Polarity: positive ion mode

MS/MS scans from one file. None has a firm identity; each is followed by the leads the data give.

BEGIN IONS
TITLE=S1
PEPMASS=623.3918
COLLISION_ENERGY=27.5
67.055 1 C5H7+
95.086 1 C7H11+
105.070 1 C8H9+
107.086 1 C8H11+
119.086 1 C9H11+
288.064 1 C15H12O6+•
315.194 2 C18H28NaO3+
331.188 2 C18H28NaO4+
563.263 1
623.391 100 precursor
END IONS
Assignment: Best ion formula, uncertain: C36H56NaO7+.

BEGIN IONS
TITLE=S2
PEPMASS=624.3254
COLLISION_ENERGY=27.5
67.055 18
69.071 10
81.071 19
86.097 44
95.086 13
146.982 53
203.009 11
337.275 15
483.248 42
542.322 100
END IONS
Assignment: Small ions: 95.086 C7H11+.

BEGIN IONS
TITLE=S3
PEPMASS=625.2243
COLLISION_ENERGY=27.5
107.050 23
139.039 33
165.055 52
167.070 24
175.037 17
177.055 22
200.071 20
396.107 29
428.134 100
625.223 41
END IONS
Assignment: Small ions: 139.039 C7H7O3+, 107.050 C7H7O+.

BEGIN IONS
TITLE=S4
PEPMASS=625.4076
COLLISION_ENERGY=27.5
331.189 2 C18H28NaO4+
555.331 1
607.397 21 C36H56NaO6+ loss of H2O
608.398 1
625.407 100 precursor
END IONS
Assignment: Ion C36H58NaO7+, likely [M+Na]+ of C36H58O7; structure open.

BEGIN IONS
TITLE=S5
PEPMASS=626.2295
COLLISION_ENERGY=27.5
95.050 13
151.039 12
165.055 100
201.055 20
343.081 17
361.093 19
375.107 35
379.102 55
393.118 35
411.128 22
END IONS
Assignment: Ion C25H40NO17+, likely [M+NH4]+ of C25H36O17; structure open.

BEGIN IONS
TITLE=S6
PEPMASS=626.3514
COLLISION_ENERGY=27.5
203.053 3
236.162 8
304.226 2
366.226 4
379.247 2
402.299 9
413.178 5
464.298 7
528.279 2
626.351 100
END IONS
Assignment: Neutral losses: C6H10O5 to 464.298. Tentative formulas, best first: C30H53NNaO11+ (90% of fragment height).

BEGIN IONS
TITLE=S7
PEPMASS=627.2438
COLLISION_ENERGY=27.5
153.018 5 C7H5O4+
271.060 100 C15H11O5+
272.064 3
END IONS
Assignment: Best ion formula, uncertain: C33H39O12+.

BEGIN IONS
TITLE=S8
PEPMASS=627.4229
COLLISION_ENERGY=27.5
81.070 2 C6H9+
95.086 3 C7H11+
195.003 5
198.974 15
317.209 15 C18H30NaO3+
333.204 36 C18H30NaO4+
507.267 3
529.253 13
609.414 8 C36H58NaO6+ loss of H2O
627.423 100 precursor
END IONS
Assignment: Best ion formula, uncertain: C36H60NaO7+.

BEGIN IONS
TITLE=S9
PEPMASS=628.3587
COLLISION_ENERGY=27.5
71.074 12
86.097 62 C5H12N+
123.081 13 C8H11O+
146.982 37 C2H5NaO4P+
179.143 35 C12H19O+
427.281 22
445.292 85
569.285 100 C27H47NaO9P+ loss of C3H9N
570.289 8
628.358 46 precursor
END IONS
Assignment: A weak lead: PC 22:2;O, C30H56NO9P, [M+Na]+.

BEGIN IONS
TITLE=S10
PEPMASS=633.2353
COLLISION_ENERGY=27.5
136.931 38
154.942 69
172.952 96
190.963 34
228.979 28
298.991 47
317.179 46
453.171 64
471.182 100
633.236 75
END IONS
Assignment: Unknown.

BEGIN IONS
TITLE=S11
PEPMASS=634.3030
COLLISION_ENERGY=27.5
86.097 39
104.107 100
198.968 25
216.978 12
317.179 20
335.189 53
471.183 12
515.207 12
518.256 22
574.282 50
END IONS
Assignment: Neutral losses: C2H4O2 to 574.282. Small ions: 104.107 C5H14NO+.

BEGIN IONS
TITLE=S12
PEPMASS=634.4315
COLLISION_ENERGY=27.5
67.055 23 C5H7+
79.055 24 C6H7+
81.071 42 C6H9+
91.055 21 C7H7+
93.070 20 C7H9+
105.070 18 C8H9+
107.086 15 C8H11+
119.086 20 C9H11+
273.185 34 C18H25O2+
291.195 100 C18H27O3+
END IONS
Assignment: Ion C36H60NO8+, likely [M+NH4]+ of C36H56O8; structure open.

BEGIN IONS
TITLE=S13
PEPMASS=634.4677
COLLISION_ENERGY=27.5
55.055 36 C4H7+
67.055 32 C5H7+
79.055 40 C6H7+
81.071 67 C6H9+
91.055 40 C7H7+
93.070 41 C7H9+
105.070 39 C8H9+
107.086 33 C8H11+
119.086 38 C9H11+
291.195 100 C18H27O3+
END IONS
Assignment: Ion C37H64NO7+, likely [M+NH4]+ of C37H60O7; structure open.

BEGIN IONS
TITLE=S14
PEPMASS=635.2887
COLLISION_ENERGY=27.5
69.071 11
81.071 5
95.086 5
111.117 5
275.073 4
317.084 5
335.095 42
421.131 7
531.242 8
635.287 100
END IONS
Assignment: Small ions: 111.117 C8H15+, 95.086 C7H11+, 81.071 C6H9+. Tentative formulas, best first: C27H48NaO15+ (74% of fragment height).

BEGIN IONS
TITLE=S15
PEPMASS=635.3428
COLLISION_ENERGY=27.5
79.055 32 C6H7+
81.071 26 C6H9+
95.050 45 C6H7O+
107.050 98 C7H7O+
109.029 41 C6H5O2+
125.024 23 C6H5O3+
151.039 100 C8H7O3+
177.055 34 C10H9O3+
195.065 51 C10H11O4+
213.076 30 C10H13O5+
END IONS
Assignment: Best ion formula, uncertain: C34H51O11+.

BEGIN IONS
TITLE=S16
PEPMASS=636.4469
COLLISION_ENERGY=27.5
55.055 25 C4H7+
67.055 23 C5H7+
79.055 32 C6H7+
81.071 53 C6H9+
91.055 25 C7H7+
93.070 24 C7H9+
105.070 20 C8H9+
119.086 24 C9H11+
273.185 28 C18H25O2+
291.195 100 C18H27O3+
END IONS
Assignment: Ion C36H62NO8+, likely [M+NH4]+ of C36H58O8; structure open.

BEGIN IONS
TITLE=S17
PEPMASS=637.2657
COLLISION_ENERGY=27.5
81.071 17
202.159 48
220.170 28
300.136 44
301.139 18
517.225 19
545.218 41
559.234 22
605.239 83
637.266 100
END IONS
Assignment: Small ions: 81.071 C6H9+.

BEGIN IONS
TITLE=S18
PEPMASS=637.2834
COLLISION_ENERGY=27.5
81.071 3 C6H9+
353.083 11
355.101 6 C14H20NaO9+
451.120 4
453.138 2 C19H26NaO11+
457.327 4
483.147 57 C20H28NaO12+
484.150 4
485.163 12 C20H30NaO12+
637.283 100 precursor
END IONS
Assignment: Best ion formula, uncertain: C30H46NaO13+.

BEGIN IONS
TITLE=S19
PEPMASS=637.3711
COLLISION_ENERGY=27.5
55.055 1 C4H7+
67.055 1 C5H7+
79.055 2 C6H7+
81.071 3 C6H9+
91.055 2 C7H7+
93.071 2 C7H9+
95.086 2 C7H11+
107.086 1 C8H11+
291.196 2 C18H27O3+
637.371 100 precursor
END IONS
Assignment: Best ion formula, uncertain: C36H54NaO8+.

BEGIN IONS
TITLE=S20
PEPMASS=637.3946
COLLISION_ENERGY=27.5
85.029 12 C4H5O2+
107.086 11 C8H11+
119.086 10 C9H11+
145.101 12 C11H13+
187.148 12 C14H19+
215.143 12 C15H19O+
233.154 50 C15H21O2+
337.252 13 C24H33O+
355.263 19
373.273 100 C24H37O3+
END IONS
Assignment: Ion C35H57O10+, likely [M+H]+ of C35H56O10; structure open.

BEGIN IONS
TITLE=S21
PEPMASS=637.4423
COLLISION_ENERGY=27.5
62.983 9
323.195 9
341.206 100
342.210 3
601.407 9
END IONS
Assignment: Tentative formulas, best first: C35H61N2O8+ (67% of fragment height).

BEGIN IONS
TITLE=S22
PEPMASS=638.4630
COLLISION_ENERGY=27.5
55.055 18 C4H7+
81.071 22 C6H9+
91.055 20 C7H7+
93.070 19 C7H9+
95.050 24 C6H7O+
105.070 22 C8H9+
119.086 18 C9H11+
223.133 18 C13H19O3+
275.201 100 C18H27O2+
293.211 57 C18H29O3+
END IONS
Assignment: Ion C36H64NO8+, likely [M+NH4]+ of C36H60O8; structure open.

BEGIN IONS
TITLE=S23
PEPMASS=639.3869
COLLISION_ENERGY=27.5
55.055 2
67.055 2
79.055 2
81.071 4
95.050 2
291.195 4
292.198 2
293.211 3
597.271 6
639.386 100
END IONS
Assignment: Small ions: 95.050 C6H7O+, 81.071 C6H9+.

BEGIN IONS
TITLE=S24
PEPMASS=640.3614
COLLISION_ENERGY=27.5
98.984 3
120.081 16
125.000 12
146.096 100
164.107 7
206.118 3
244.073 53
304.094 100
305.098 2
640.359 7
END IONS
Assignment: Tentative formulas, best first: C33H55NO9P+ (97% of fragment height). The first would be C33H54NO9P as [M+H]+. Assuming C33H55NO9P+: fragment formulas: 304.094 C12H19NO6P+, 244.073 C10H15NO4P+, 164.107 C10H14NO+, 146.096 C10H12N+, 125.000 C2H6O4P+, 120.081 C8H10N+.

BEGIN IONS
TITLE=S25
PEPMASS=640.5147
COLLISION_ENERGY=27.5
57.071 56 C4H9+
67.055 53 C5H7+
71.086 37 C5H11+
79.055 40 C6H7+
81.071 62 C6H9+
91.055 32 C7H7+
93.071 50 C7H9+
95.086 37 C7H11+
313.274 69 C19H37O3+
507.405 100 C31H55O5+
END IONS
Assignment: Ion C37H70NO7+, likely [M+NH4]+ of C37H66O7; structure open.

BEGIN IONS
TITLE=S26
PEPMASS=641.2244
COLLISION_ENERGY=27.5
436.154 7 C28H22NO4+
437.163 10 C28H23NO4+•
480.180 8
493.191 8
495.164 7 C25H25N3O8+•
508.172 10 C26H26N3O8+
521.182 14
581.203 64 C32H29N4O7+ loss of C2H4O2
599.213 11 C32H31N4O8+ loss of C2H2O
641.223 100 precursor
END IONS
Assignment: Ion C34H33N4O9+, likely [M+H]+ of C34H32N4O9; structure open.

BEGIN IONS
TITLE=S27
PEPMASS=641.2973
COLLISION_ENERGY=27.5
477.230 11
545.255 8
547.271 13
549.250 8 C33H33N4O4+ loss of C3H8O3
550.258 14 C33H34N4O4+•
591.260 11 C35H35N4O5+ loss of CH6O2
605.276 17 C36H37N4O5+ loss of 2 H2O
609.271 9 C35H37N4O6+ loss of CH4O
623.286 100 C36H39N4O6+ loss of H2O
641.302 7 precursor
END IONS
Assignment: Ion C36H41N4O7+, likely [M+H]+ of C36H40N4O7; structure open. Class: Tetrapyrroles and derivatives.

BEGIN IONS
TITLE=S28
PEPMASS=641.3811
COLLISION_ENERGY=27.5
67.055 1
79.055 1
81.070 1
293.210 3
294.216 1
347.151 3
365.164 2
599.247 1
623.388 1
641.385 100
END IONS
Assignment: Small ions: 81.070 C6H9+.

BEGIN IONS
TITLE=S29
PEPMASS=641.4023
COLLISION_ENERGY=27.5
81.071 1 C6H9+
275.202 1 C18H27O2+
276.205 1
331.187 1
333.204 1 C18H30NaO4+
495.238 1
529.317 1 C31H45O7+
543.331 1 C30H48NaO7+ loss of C6H10O
581.276 3
641.402 100 precursor
END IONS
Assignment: Best ion formula, uncertain: C36H58NaO8+.

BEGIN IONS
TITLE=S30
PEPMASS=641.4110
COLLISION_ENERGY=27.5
69.071 58 C5H9+
81.071 100 C6H9+
83.086 35 C6H11+
95.086 86 C7H11+
109.102 54 C8H13+
123.117 38 C9H15+
287.055 98
293.284 54 C20H37O+
311.294 97 C20H39O2+
329.305 41 C20H41O3+
END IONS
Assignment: Ion C31H61O13+, likely [M+H]+ of C31H60O13; structure open.
